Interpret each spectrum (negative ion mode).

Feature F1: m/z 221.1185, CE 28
(54.915, 93), (57.038, 88), (69.033, 185), (71.049, 245) C4H7O-, (91.030, 622), (110.038, 201) C6H6O2-•, (124.053, 90), (134.038, 110) C8H6O2-•, (152.048, 999) C8H8O3-•, (177.092, 132) C11H13O2- (C2H4O lost), (178.859, 96), (204.966, 93), (217.260, 175), (221.119, 625) C13H17O3- precursor
ID: Ion formula probably C13H17O3-. This spectrum alone may not be enough to confirm it. The spectrum may be mixed. tR 880 s.

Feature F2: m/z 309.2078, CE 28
(83.050, 207) C5H7O-, (112.986, 194), (138.079, 142), (209.119, 185) C12H17O3-, (217.256, 190), (265.216, 148), (291.197, 669) C18H27O3- (H2O lost), (300.974, 156), (309.208, 999) C18H29O4- precursor
ID: Ion C18H29O4-, likely [M-H]- of C18H30O4; structure open. The spectrum may be mixed. tR 883 s.

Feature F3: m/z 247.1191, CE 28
(61.988, 685), (71.049, 914) C4H7O-, (111.082, 727) C7H11O-, (201.077, 826) C9H13O5- (C2H6O lost), (217.270, 999)
ID: Ion formula probably C11H19O6-. The spectrum may be mixed. tR 892 s.

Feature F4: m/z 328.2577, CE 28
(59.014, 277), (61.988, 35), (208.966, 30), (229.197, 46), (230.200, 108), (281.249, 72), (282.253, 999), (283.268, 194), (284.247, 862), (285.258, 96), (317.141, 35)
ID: Composition C19H35O4-; not identified further. The selected precursor is its M+1 isotope peak. The spectrum may be mixed. tR 900 s.

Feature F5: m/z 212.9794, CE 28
(57.035, 51), (59.014, 58), (68.995, 60) CF3-, (83.050, 30), (111.046, 30), (125.097, 38), (139.113, 70), (151.113, 97), (166.994, 80), (168.990, 999) C3F7- (CO2 lost), (169.087, 76), (169.124, 140), (169.160, 55), (195.103, 45)
ID: [M-H]- of C4HF7O2; best candidate, uncertain: PFBA, O=C(O)C(F)(F)C(F)(F)C(F)(F)F. The spectrum may be mixed. tR 900 s.
Possible structures for C4HF7O2 [M-H]- (probability): 56% PFBA, O=C(O)C(F)(F)C(F)(F)C(F)(F)F; 44% other

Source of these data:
Source: Mus musculus
Mass spectrometer: Thermo Q Exactive HF hybrid Orbitrap
Sample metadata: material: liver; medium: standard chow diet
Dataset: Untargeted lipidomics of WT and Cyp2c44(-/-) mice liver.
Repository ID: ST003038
